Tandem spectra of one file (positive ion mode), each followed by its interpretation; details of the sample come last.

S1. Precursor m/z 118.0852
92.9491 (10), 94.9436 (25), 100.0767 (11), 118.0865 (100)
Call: Best ion formula, uncertain: C5H12NO2+. This scan alone may not settle the call. Observed at 362 s.

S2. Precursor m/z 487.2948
141.1135 (5), 182.0669 (5), 203.0854 (5, C16H11+), 263.0454 (24, C13H12O4P+), 264.0468 (10), 281.0373 (6), 319.1090 (22, C17H20O4P+ (C12H24 lost)), 335.1088 (6), 375.1685 (93, C21H28O4P+ (C8H16 lost)), 376.1778 (10, C21H29O4P+•), 377.1714 (11), 382.0969 (4), 383.7872 (4), 393.1655 (6), 431.1742 (6), 431.2355 (100, C25H36O4P+ (C4H8 lost)), 432.2443 (15, C25H37O4P+•), 487.2937 (30, C29H44O4P+ (precursor))
Call: Tentatively CC(C)(C)c1cc2c(c(C(C)(C)C)c1)OP(=O)(O)Oc1c(cc(C(C)(C)C)cc1C(C)(C)C)C2 (C29H43O4P, [M+H]+). Likely class: Organic phosphoric acids and derivatives. Observed at 371 s.
Candidates for C29H43O4P [M+H]+, with the chance of each: CC(C)(C)c1cc2c(c(C(C)(C)C)c1)OP(=O)(O)Oc1c(cc(C(C)(C)C)cc1C(C)(C)C)C2: 0.53; COP1(=O)Oc2c(cc(C(C)(C)C)cc2C(C)(C)C)-c2cc(C(C)(C)C)cc(C(C)(C)C)c2O1: 0.03; CC(C)(C)c1cc(C(C)(C)C)c2cc1Cc1cc(c(C(C)(C)C)cc1C(C)(C)C)OP(=O)(O)O2: 0.03; not listed: 0.41

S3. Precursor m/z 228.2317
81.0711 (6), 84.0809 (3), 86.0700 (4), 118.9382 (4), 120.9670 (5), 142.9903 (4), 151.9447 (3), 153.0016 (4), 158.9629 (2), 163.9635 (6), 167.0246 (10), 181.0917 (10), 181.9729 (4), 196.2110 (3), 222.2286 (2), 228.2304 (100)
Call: Best ion formula, uncertain: C14H30NO+. This scan alone may not settle the call. Observed at 372 s.

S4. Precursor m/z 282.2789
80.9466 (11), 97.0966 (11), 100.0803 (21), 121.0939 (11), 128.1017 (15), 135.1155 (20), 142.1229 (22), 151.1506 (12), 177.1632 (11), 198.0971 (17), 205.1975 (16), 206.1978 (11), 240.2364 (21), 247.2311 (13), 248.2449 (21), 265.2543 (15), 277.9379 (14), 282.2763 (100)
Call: Ion formula C18H36NO+; adduct and structure open. Some main peaks are unassigned, so the spectrum may be mixed. Observed at 378 s.

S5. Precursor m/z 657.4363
149.0583 (15, C9H9O2+), 159.0819 (8), 163.1110 (46, C11H15O+), 164.1170 (9), 219.1747 (20, C15H23O+), 267.1222 (57, C14H19O5+), 268.1237 (10), 323.1854 (100, C18H27O5+), 324.1861 (28), 415.1766 (24, C23H27O7+), 433.1849 (57, C23H29O8+), 471.2380 (26, C27H35O7+ (C12H26O lost)), 472.2427 (11), 489.2476 (47, C27H37O8+ (C12H24 lost)), 490.2518 (11), 527.3005 (22, C31H43O7+ (C8H18O lost)), 528.3018 (11), 545.3031 (12)
Call: Tentatively CC(C)(C)c1cc(CCC(=O)OCC(CO)(CO)COC(=O)CCc2cc(C(C)(C)C)c(O)c(C(C)(C)C)c2)cc(C(C)(C)C)c1O (C39H60O8, [M+H]+). Observed at 384 s.
Candidates for C39H60O8 [M+H]+, with the chance of each: CC(C)(C)c1cc(CCC(=O)OCC(CO)(CO)COC(=O)CCc2cc(C(C)(C)C)c(O)c(C(C)(C)C)c2)cc(C(C)(C)C)c1O: 0.62; CC(C)(C)c1cc(CCC(=O)OCC(C)(COC(=O)CCc2cc(C(C)(C)C)c(O)c(C(C)(C)C)c2)C(O)O)cc(C(C)(C)C)c1O: 0.07; not listed: 0.31

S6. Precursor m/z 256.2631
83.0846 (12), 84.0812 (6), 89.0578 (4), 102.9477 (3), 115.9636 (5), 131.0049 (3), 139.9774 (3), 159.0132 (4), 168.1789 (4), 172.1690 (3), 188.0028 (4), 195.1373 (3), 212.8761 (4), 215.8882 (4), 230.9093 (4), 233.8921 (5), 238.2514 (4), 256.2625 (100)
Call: Ion C16H34NO+, likely [M+H]+ of C16H33NO; structure open. Observed at 419 s.

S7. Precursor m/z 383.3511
95.0843 (7, C7H11+), 109.1007 (100, C8H13+), 127.0367 (7), 149.0123 (5), 174.9598 (6), 196.0649 (6), 201.1523 (9), 214.9642 (7), 232.1378 (6), 239.2152 (6), 240.2348 (12), 256.0473 (8), 269.0617 (7), 306.1316 (7), 339.1685 (6), 348.2845 (6), 377.0368 (6), 381.3055 (13)
Call: Best ion formula, uncertain: C24H47O3+. Observed at 420 s.

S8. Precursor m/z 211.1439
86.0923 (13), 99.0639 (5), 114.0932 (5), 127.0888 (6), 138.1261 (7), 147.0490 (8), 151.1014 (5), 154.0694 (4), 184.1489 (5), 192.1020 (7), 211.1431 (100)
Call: Best ion formula, uncertain: C11H19N2O2+. Observed at 425 s.

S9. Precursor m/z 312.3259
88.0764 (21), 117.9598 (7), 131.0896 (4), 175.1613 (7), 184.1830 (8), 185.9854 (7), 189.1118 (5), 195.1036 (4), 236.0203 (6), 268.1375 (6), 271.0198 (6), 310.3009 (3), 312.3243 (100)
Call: Best ion formula, uncertain: C20H42NO+. Observed at 440 s.

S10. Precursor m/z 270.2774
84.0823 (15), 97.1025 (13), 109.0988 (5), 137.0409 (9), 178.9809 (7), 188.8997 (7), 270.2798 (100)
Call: Best ion formula, uncertain: C17H36NO+. This scan alone may not settle the call. Observed at 442 s.

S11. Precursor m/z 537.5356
281.2938 (29, C18H37N2+), 282.2794 (100, C18H36NO+), 283.2853 (27), 284.2806 (3), 299.2646 (3), 299.3056 (50, C18H39N2O+), 300.3073 (9), 519.5249 (5, C34H67N2O+ (H2O lost)), 537.5328 (23, C34H69N2O2+ (precursor))
Call: [M+H]+ of C34H68N2O2; a weak lead is N-[2-(hexadecanoylamino)ethyl]hexadecanamide, CCCCCCCCCCCCCCCC(=O)NCCNC(=O)CCCCCCCCCCCCCCC or something close to it. Likely class: Fatty Acyls. Observed at 450 s.
Candidates for C34H68N2O2 [M+H]+, with the chance of each: N-[2-(hexadecanoylamino)ethyl]hexadecanamide, CCCCCCCCCCCCCCCC(=O)NCCNC(=O)CCCCCCCCCCCCCCC: 0.67; not listed: 0.33

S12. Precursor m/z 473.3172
105.0656 (4), 145.1091 (5), 173.0410 (8), 237.1292 (6), 249.0658 (52, C13H14O3P+), 250.0719 (8), 262.8338 (8), 284.8159 (12), 302.8255 (5), 305.1292 (31, C17H22O3P+ (C12H24 lost)), 361.1921 (83, C21H30O3P+ (C8H16 lost)), 362.1990 (19, C21H31O3P+•), 363.1700 (4), 363.1944 (6), 417.2555 (100, C25H38O3P+ (C4H8 lost)), 418.2609 (17), 457.2824 (5, C28H42O3P+ (CH4 lost)), 473.3167 (64, C29H46O3P+ (precursor))
Call: Ion C29H46O3P+, likely [M+H]+ of C29H45O3P; structure open. Likely class: Benzene and substituted derivatives. Observed at 456 s.
Candidates for C29H45O3P [M+H]+, with the chance of each: CC(C)(C)c1ccc(OP(C)(=O)Oc2ccc(C(C)(C)C)cc2C(C)(C)C)c(C(C)(C)C)c1: 0.25; bis(2,4-ditert-butylphenyl) methyl phosphite, COP(Oc1ccc(C(C)(C)C)cc1C(C)(C)C)Oc1ccc(C(C)(C)C)cc1C(C)(C)C: 0.14; Cc1cc(C(C)(C)C)c(OP(O)Oc2ccc(C(C)(C)C)cc2C(C)(C)C)c(C(C)(C)C)c1: 0.11; not listed: 0.50

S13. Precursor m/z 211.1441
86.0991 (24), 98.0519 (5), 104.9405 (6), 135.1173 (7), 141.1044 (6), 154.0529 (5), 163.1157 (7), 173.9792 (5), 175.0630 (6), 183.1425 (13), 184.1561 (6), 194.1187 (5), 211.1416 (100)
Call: Ion C11H19N2O2+, likely [M+H]+ of C11H18N2O2; structure open. Observed at 458 s.

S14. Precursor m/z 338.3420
81.0691 (5, C6H9+), 83.0847 (19, C6H11+), 86.0603 (5, C4H8NO+), 95.0849 (7, C7H11+), 97.0645 (6, C6H9O+), 97.1019 (13, C7H13+), 109.1009 (5, C8H13+), 111.0819 (9), 114.0910 (7, C6H12NO+), 128.1064 (8, C7H14NO+), 135.1157 (5, C10H15+), 198.1844 (8, C12H24NO+ (C10H20 lost)), 240.2317 (7, C15H30NO+ (C7H14 lost)), 254.2485 (7, C16H32NO+ (C6H12 lost)), 303.3051 (14, C22H39+ (H2O + NH3 lost)), 321.3181 (27), 322.3186 (5), 338.3420 (100, C22H44NO+ (precursor))
Call: Ion formula C22H44NO+; adduct and structure open. Observed at 466 s.

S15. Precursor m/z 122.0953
83.0590 (9), 105.0271 (8), 105.0685 (100, C8H9+ (NH3 lost)), 106.0740 (7), 122.0970 (36, C8H12N+ (precursor))
Call: Best ion formula, uncertain: C8H12N+. This scan alone may not settle the call. Observed at 467 s.

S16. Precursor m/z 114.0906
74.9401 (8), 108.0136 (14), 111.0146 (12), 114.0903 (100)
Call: Best ion formula, uncertain: C6H12NO+. This scan alone may not settle the call. Observed at 479 s.

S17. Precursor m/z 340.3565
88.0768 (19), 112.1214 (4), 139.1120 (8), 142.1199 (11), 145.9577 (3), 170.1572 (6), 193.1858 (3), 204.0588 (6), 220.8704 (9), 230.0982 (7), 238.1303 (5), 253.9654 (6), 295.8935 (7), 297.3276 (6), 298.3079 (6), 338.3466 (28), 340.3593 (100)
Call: Best ion formula, uncertain: C22H46NO+. This scan alone may not settle the call. Observed at 480 s.

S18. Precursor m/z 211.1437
86.0969 (14, C5H12N+ (C6H7NO2 lost)), 100.0749 (6, C5H10NO+ (C6H9NO lost)), 127.0852 (5, C6H11N2O+ (C5H8O lost)), 151.1096 (5), 153.1040 (6), 155.1533 (6, C9H19N2+ (C2O2 lost)), 156.1520 (5), 166.1233 (6, C10H16NO+ (CH3NO lost)), 183.1474 (5, C10H19N2O+ (CO lost)), 211.1436 (100, C11H19N2O2+ (precursor))
Call: [M+H]+ of C11H18N2O2; probably Cyclo(proline-leucine), CC(C)CC1NC(=O)C2CCCN2C1=O or a near isomer. Likely class: Carboxylic acids and derivatives. Observed at 489 s.
Candidates for C11H18N2O2 [M+H]+, with the chance of each: Cyclo(proline-leucine), CC(C)CC1NC(=O)C2CCCN2C1=O: 0.78; not listed: 0.22

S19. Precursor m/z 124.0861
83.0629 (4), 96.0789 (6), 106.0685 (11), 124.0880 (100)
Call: Best ion formula, uncertain: C6H10N3+. This scan alone may not settle the call. Observed at 498 s.

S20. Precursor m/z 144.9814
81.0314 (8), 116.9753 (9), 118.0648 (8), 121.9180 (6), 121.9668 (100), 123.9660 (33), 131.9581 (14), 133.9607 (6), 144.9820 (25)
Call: Reads as inorganic or metal-containing ion. Observed at 513 s.

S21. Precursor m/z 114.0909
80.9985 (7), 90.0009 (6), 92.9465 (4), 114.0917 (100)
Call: Ion formula C6H12NO+; adduct and structure open. Observed at 518 s.

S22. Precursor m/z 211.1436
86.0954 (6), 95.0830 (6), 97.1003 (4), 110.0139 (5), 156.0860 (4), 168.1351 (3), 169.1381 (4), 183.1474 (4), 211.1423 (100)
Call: Best ion formula, uncertain: C11H19N2O2+. Observed at 522 s.

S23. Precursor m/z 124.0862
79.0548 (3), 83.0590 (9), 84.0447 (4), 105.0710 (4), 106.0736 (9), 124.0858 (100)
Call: Best ion formula, uncertain: C6H10N3+. Observed at 540 s.

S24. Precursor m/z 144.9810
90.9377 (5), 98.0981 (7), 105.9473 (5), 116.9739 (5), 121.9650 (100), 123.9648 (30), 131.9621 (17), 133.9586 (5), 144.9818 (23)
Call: Reads as inorganic or metal-containing ion. Observed at 545 s.

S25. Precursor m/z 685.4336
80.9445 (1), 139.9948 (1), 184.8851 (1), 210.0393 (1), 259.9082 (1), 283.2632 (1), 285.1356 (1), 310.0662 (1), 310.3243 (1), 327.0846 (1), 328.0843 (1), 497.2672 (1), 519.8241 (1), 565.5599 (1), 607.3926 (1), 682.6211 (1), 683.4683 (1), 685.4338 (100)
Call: Best ion formula, uncertain: C42H63NaO4P+. This scan alone may not settle the call. Observed at 572 s.

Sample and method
Source given for the study: Homo sapiens
Instrument: maXis
Strain: Propionibacterium acnes HL030PA2
Setting: anaerobic
Material: culture supernatant
Method: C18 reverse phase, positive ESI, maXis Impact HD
Extract: SPE, 100% methanol elution
Medium: reinforced clostridial medium
Data set: HMP cultures full set
Repository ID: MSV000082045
